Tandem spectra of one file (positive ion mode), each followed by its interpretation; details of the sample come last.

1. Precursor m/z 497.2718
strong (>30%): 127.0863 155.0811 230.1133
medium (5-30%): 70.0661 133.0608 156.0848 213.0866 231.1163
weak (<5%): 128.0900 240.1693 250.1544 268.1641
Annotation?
[M+H]+ of C22H36N6O7; a weak lead is CCC(C)C(NC(=O)C1CCCN1C(=O)CN)C(=O)N1CCCC1C(=O)NC(CC(N)=O)C(=O)O or something close to it. Class: Polypeptides. Confidence 0.52. RT = 151 s.
Fragment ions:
- 70.0661 C4H8N+
- 127.0863 C6H11N2O+
- 133.0608 C4H9N2O3+
- 155.0811 C7H11N2O2+
- 230.1133 C9H16N3O4+
Structure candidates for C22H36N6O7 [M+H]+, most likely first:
- CCC(C)C(NC(=O)C1CCCN1C(=O)CN)C(=O)N1CCCC1C(=O)NC(CC(N)=O)C(=O)O, p=0.30
- CC(C)CC(NC(=O)C1CCCN1C(=O)CN)C(=O)N1CCCC1C(=O)NC(CC(N)=O)C(=O)O (in silico), p=0.10
- other, p=0.60

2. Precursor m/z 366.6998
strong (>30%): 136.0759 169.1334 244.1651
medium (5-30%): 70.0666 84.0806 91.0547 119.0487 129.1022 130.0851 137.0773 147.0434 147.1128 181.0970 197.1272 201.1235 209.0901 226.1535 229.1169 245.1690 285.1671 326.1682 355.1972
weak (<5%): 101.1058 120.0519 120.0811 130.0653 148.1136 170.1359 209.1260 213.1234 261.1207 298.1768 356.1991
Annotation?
Fragments with one fitting formula: 84.0806 C5H10N+, 70.0666 C4H8N+. No confident formula. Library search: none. RT = 151 s

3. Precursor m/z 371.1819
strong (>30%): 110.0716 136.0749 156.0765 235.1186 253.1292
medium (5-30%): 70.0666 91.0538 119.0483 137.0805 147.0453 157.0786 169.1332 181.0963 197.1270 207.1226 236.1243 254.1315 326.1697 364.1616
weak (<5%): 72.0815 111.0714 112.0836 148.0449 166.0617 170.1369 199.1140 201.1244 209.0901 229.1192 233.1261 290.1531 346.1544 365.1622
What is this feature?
Fragments with one fitting formula: 70.0666 C4H8N+. Ranked ion formulas (unconfirmed): C17H27N2O7+ (score 0.20, explains 89%). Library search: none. RT = 157 s

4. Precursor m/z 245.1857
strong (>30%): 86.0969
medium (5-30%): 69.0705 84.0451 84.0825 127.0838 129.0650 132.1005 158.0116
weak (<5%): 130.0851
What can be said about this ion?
[M+H]+ of C12H24N2O3; a weak lead is Leucylleucine, CC(C)CC(N)C(=O)NC(CC(C)C)C(=O)O or something close to it. Class: Carboxylic acids and derivatives. A better scan would help confirm this. Confidence 0.59. RT = 158 s.
Fragment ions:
- 69.0705 C5H9+ (C7H16N2O3 lost)
- 84.0451 C4H6NO+ (C8H19NO2 lost)
- 84.0825 C5H10N+ (C7H15NO3 lost)
- 86.0969 C5H12N+ (C7H13NO3 lost)
- 129.0650 C5H9N2O2+ (C7H16O lost)
- 130.0851 C6H12NO2+ (C6H13NO lost)
- 132.1005 C6H14NO2+ (C6H11NO lost)
Structure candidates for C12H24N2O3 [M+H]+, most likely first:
- Leucylleucine, CC(C)CC(N)C(=O)NC(CC(C)C)C(=O)O, p=0.10
- Isoleucylisoleucine, CCC(C)C(N)C(=O)NC(C(=O)O)C(C)CC, p=0.05
- H-Leu-Ile-OH, CCC(C)C(NC(=O)C(N)CC(C)C)C(=O)O, p=0.05
- H-Ile-Leu-OH, CCC(C)C(N)C(=O)NC(CC(C)C)C(=O)O, p=0.03
- other, p=0.77

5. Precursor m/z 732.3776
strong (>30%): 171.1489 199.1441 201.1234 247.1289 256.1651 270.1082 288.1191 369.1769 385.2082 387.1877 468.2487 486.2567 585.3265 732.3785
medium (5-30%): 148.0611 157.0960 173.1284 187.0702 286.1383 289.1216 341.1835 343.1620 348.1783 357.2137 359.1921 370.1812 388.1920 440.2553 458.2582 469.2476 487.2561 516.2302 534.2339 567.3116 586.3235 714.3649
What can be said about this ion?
C31H54N7O13+; most likely C31H53N7O13 as [M+H]+. No structure assigned. Confidence 0.79. RT = 171 s.
Fragment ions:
- 157.0960 C7H13N2O2+
- 171.1489 C9H19N2O+
- 173.1284 C8H17N2O2+
- 187.0702 C7H11N2O4+
- 199.1441 C10H19N2O2+
- 201.1234 C9H17N2O3+
- 256.1651 C12H22N3O3+
- 714.3649 C31H52N7O12+ (H2O lost)
- 732.3785 precursor
Structure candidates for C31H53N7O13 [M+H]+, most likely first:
- CC(C)C(N)C(=O)NC(C(=O)NCC(=O)NC(CCC(=O)O)C(=O)NC(C(=O)NC(C(=O)NC(CCC(=O)O)C(=O)O)C(C)C)C(C)O)C(C)C (in silico), p=0.17
- other, p=0.83

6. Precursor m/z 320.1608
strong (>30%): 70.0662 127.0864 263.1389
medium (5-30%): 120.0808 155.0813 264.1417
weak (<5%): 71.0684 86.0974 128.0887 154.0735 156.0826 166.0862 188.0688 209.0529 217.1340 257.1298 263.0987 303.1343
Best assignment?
[M+H]+ of C16H21N3O4; probably Gly-Pro-Phe, NCC(=O)N1CCCC1C(=O)NC(Cc1ccccc1)C(=O)O or a near isomer. Class: Polypeptides. Confidence 0.75. RT = 172 s.
Fragment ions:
- 70.0662 C4H8N+
- 120.0808 C8H10N+
- 127.0864 C6H11N2O+ (C10H11NO3 lost)
- 155.0813 C7H11N2O2+ (C9H11NO2 lost)
- 166.0862 C9H12NO2+ (C7H10N2O2 lost)
- 263.1389 C14H19N2O3+ (C2H3NO lost)
Structure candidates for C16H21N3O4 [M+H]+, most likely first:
- Gly-Pro-Phe, NCC(=O)N1CCCC1C(=O)NC(Cc1ccccc1)C(=O)O, p=0.75
- other, p=0.25

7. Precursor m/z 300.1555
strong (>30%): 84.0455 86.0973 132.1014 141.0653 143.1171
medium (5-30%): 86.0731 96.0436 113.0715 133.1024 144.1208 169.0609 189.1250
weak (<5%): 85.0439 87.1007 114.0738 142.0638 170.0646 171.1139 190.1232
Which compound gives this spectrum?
C13H22N3O5+; most likely C13H21N3O5 as [M+H]+. No structure assigned. Class: Carboxylic acids and derivatives. Confidence 0.87. RT = 172 s.
Fragment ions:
- 84.0455 C4H6NO+
- 86.0973 C5H12N+
- 96.0436 C5H6NO+
- 113.0715 C5H9N2O+ (C8H13NO4 lost)
- 132.1014 C6H14NO2+ (C7H8N2O3 lost)
- 141.0653 C6H9N2O2+ (C7H13NO3 lost)
- 143.1171 C7H15N2O+ (C6H7NO4 lost)
- 169.0609 C7H9N2O3+ (C6H13NO2 lost)
- 171.1139 C8H15N2O2+ (C5H7NO3 lost)
- 189.1250 C8H17N2O3+ (C5H5NO2 lost)
Structure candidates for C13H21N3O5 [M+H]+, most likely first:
- CC(C)CC(NC(=O)CNC(=O)C1CCC(=O)N1)C(=O)O (in silico), p=0.15
- other, p=0.85

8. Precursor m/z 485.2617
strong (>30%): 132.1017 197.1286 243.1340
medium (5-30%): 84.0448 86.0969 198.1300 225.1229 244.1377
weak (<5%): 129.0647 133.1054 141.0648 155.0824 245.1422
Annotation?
Tentative composition C22H37N4O8+. Class: Carboxylic acids and derivatives. Confidence 0.90. RT = 179 s.
Fragment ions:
- 84.0448 C4H6NO+
- 86.0969 C5H12N+
- 132.1017 C6H14NO2+
- 141.0648 C6H9N2O2+
- 197.1286 C10H17N2O2+
- 225.1229 C11H17N2O3+
- 243.1340 C11H19N2O4+

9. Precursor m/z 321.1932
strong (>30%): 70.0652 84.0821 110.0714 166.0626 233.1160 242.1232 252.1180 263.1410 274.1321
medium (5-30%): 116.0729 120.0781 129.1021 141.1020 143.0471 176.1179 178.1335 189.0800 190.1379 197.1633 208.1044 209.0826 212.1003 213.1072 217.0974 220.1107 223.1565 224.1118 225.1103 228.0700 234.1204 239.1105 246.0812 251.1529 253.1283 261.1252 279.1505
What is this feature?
Tentative composition C16H25N4O3+. A better scan would help confirm this. Confidence 0.74. RT = 180 s.
Fragment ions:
- 70.0652 C4H8N+
- 84.0821 C5H10N+
- 110.0714 C5H8N3+
- 129.1021 C6H13N2O+ (C10H12N2O2 lost)
- 141.1020 C7H13N2O+ (C9H12N2O2 lost)
- 176.1179 C10H14N3+ (C6H11NO3 lost)
- 178.1335 C10H16N3+ (C6H9NO3 lost)
- 197.1633 C11H21N2O+ (C5H4N2O2 lost)
- 212.1003 C9H14N3O3+ (C7H11N lost)
- 217.0974 C12H13N2O2+ (C4H12N2O lost)
- 223.1565 C11H19N4O+ (C5H6O2 lost)
- 233.1160 C14H17O3+ (C2H8N4 lost)
- 251.1529 C12H19N4O2+ (C4H6O lost)
- 253.1283 C11H17N4O3+ (C5H8 lost)
- 261.1252 C14H17N2O3+ (C2H8N2 lost)
- 263.1410 C14H19N2O3+ (C2H6N2 lost)
Structure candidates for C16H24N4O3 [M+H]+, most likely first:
- CN=C(N)NCCCCNC(=O)C=Cc1ccc(O)c(OC)c1 (in silico), p=0.13
- other, p=0.87

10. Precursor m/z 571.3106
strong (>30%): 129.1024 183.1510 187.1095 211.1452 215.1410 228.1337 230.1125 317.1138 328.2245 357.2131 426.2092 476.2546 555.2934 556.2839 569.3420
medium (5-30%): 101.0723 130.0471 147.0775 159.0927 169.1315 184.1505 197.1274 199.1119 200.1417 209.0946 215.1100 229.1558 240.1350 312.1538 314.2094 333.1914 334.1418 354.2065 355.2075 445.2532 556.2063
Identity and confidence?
C25H43N6O9+; most likely C25H42N6O9 as [M+H]+. No structure assigned. A better scan would help confirm this. Confidence 0.81. RT = 181 s.
Fragment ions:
- 101.0723 C4H9N2O+
- 129.1024 C6H13N2O+
- 147.0775 C5H11N2O3+
- 159.0927 C10H11N2+
- 183.1510 C10H19N2O+
- 197.1274 C10H17N2O2+
- 199.1119 C14H15O+
- 200.1417 C14H18N+
- 211.1452 C11H19N2O2+
- 228.1337 C10H18N3O3+
- 230.1125 C9H16N3O4+
- 240.1350 C11H18N3O3+
- 334.1418 C16H20N3O5+
- 354.2065 C22H28NO3+

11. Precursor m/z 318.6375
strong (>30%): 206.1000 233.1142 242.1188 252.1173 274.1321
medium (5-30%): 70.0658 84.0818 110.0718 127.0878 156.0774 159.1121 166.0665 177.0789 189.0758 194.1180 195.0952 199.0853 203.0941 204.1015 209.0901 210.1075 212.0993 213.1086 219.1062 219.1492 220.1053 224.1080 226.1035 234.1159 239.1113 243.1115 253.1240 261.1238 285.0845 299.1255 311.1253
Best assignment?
Fragments with one fitting formula: 84.0818 C5H10N+, 70.0658 C4H8N+. No confident formula. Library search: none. RT = 182 s

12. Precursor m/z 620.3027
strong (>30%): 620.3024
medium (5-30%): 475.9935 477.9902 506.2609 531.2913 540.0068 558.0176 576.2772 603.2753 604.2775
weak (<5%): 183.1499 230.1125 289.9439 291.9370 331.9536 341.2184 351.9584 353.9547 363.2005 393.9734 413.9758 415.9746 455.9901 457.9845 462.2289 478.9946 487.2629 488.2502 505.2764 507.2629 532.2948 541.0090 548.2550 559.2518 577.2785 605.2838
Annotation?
Ion formula C26H43N7NaO9+; adduct and structure open. Another ion of the same compound would help confirm this. RT = 182 s

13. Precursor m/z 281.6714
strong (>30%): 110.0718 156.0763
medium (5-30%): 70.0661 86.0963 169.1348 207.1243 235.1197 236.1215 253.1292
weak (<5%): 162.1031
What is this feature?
Fragments with one fitting formula: 70.0661 C4H8N+. No confident formula. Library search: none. RT = 186 s

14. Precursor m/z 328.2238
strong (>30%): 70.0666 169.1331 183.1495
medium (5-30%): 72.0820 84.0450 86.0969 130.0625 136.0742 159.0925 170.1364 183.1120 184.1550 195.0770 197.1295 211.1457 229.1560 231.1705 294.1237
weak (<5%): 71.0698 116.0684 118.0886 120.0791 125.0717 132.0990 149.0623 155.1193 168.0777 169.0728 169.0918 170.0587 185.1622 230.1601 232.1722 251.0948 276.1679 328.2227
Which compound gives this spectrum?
[M+H]+ of C16H29N3O4; a weak lead is Ile-Pro-Val, CCC(C)C(N)C(=O)N1CCCC1C(=O)NC(C(=O)O)C(C)C or something close to it. A better scan would help confirm this. Confidence 0.50. RT = 187 s.
Fragment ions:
- 70.0666 C4H8N+
- 72.0820 C4H10N+
- 84.0450 C4H6NO+
- 86.0969 C5H12N+
- 136.0742 C8H10NO+ (C8H20N2O3 lost)
- 159.0925 C10H11N2+ (C6H19NO4 lost)
- 169.1331 C9H17N2O+ (C7H13NO3 lost)
- 183.1120 C9H15N2O2+ (C7H15NO2 lost)
- 183.1495 C10H19N2O+ (C6H11NO3 lost)
- 197.1295 C10H17N2O2+ (C6H13NO2 lost)
- 211.1457 C11H19N2O2+ (C5H11NO2 lost)
- 229.1560 C11H21N2O3+ (C5H9NO lost)
- 231.1705 C11H23N2O3+ (C5H7NO lost)
- 328.2227 precursor
Structure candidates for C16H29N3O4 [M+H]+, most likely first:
- Leu-Pro-Val, CC(C)CC(N)C(=O)N1CCCC1C(=O)NC(C(=O)O)C(C)C, p=0.22
- Ile-Pro-Val, CCC(C)C(N)C(=O)N1CCCC1C(=O)NC(C(=O)O)C(C)C, p=0.18
- other, p=0.60

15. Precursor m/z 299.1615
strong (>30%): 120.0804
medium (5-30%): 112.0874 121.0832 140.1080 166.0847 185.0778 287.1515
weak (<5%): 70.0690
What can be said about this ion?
No confident formula. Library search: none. RT = 189 s

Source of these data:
Source given for the study: food metagenome
Instrument: maXis
Study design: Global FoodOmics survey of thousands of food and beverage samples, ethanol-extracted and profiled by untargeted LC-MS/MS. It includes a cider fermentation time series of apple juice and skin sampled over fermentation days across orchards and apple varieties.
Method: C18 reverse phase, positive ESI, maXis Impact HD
Material: food
Extract: ethanol-water
Dataset: GFOP - Food - Plate1-26;28
